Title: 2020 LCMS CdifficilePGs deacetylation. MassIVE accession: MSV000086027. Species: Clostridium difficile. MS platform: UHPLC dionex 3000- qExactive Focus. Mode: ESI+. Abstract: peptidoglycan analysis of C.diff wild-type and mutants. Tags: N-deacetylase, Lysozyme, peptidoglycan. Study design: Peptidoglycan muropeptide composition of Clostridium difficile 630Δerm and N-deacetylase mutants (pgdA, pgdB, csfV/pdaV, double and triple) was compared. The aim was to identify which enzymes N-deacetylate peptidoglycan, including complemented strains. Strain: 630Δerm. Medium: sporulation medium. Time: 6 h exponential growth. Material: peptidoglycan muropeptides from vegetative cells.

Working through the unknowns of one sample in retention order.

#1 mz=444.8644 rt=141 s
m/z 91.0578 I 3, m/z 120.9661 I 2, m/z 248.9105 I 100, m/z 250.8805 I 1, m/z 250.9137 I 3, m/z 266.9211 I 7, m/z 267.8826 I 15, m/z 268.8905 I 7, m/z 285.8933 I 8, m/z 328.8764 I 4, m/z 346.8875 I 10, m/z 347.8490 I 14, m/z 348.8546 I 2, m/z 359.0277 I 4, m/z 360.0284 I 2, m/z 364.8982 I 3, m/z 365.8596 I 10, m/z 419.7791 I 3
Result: Likely inorganic or metal-containing ion. Confidence 0.80.

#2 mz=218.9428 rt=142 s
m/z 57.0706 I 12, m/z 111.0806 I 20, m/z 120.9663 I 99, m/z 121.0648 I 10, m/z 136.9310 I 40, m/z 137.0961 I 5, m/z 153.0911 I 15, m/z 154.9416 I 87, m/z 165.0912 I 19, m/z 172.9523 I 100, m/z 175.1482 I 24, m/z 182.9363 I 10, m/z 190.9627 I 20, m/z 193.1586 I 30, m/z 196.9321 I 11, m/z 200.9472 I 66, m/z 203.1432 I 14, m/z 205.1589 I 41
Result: No formula scored well. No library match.

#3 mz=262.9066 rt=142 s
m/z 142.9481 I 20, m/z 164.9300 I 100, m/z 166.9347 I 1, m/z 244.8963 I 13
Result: Likely inorganic or metal-containing ion. Confidence 0.80.

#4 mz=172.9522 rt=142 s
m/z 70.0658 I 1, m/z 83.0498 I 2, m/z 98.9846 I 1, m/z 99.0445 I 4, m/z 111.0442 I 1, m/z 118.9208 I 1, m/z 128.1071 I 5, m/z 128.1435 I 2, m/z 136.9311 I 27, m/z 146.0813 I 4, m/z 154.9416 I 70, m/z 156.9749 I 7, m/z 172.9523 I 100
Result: Precursor loses H2O to 154.9416, 2 H2O to 136.9311. No formula scored well. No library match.

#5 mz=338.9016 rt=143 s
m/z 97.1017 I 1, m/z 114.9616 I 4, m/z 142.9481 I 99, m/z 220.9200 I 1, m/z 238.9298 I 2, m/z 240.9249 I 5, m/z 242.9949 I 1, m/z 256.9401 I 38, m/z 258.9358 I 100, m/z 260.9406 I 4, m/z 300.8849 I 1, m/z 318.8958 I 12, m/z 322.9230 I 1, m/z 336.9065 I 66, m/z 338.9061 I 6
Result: Likely inorganic or metal-containing ion. Confidence 0.80.

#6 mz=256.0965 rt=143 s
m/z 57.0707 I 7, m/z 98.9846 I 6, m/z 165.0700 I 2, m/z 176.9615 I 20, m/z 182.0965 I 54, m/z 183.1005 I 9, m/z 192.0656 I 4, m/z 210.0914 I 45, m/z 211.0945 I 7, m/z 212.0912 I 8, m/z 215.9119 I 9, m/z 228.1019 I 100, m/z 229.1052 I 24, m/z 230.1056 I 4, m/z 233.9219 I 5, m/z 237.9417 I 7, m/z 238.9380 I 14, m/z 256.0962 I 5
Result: Best ion formula, uncertain: C15H14NO3+. Confidence 0.77.
Fragment ions: 256.0962 = precursor | 228.1019 = C14H14NO2+ (loss of CO) | 210.0914 = C14H12NO+ (loss of CH2O2) | 192.0656 = C10H10NO3+ (loss of C5H4) | 182.0965 = C13H12N+ (loss of C2H2O3)

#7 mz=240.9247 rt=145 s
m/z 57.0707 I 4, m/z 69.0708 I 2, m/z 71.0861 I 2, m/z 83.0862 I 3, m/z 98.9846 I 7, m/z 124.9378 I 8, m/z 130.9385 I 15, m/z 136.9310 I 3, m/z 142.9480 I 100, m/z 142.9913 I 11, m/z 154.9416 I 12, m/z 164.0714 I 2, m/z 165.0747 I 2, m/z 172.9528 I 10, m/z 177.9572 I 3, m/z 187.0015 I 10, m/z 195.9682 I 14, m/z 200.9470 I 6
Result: Likely inorganic or metal-containing ion. Confidence 0.80.

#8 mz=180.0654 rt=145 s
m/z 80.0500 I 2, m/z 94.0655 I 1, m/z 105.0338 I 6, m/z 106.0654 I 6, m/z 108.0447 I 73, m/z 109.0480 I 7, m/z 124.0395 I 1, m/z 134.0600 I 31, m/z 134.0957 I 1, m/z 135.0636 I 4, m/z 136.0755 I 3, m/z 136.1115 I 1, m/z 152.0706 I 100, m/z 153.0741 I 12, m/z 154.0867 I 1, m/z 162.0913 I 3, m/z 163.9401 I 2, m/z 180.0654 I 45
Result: Likely formula C9H9NO3 ([M+H]+, ion C9H10NO3+). Confidence 0.90.
Fragment ions: 180.0654 = precursor | 152.0706 = C8H10NO2+ (loss of CO) | 134.0600 = C8H8NO+ (loss of CH2O2) | 108.0447 = C6H6NO+ (loss of C3H4O2) | 106.0654 = C7H8N+ (loss of C2H2O3) | 105.0338 = C7H5O+ (loss of C2H5NO2)
